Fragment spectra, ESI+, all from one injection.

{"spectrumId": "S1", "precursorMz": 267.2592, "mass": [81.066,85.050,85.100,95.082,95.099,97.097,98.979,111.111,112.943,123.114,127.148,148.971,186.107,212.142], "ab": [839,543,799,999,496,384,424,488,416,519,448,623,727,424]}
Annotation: No confident match or formula. Elutes at 506 s.

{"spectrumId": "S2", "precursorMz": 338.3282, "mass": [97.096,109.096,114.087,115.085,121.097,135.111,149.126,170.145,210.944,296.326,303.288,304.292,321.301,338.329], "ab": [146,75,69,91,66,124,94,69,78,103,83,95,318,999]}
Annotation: Precursor loses NH3 to 321.301. Elutes at 516 s.

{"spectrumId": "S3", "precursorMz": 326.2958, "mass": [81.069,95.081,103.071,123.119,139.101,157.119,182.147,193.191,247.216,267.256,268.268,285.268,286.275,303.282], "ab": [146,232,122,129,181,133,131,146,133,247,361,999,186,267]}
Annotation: Unknown. Elutes at 505 s.

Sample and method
Sample origin: Homo sapiens
Mass spectrometer: maXis
Study design: Skin swabs from Hadza people and from chimpanzees, plus environmental items such as repellents, were profiled by untargeted LC-MS/MS. The design compares skin of different body sites and species against control blanks.
Preparation in this study: Skin swabs extracted; C18 reversed-phase LC-MS/MS, positive mode, maXis qTOF.
Material: skin swab
Method: C18 reversed-phase, positive mode, maXis
Title: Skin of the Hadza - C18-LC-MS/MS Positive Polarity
Tags: food, honey, plants, environment
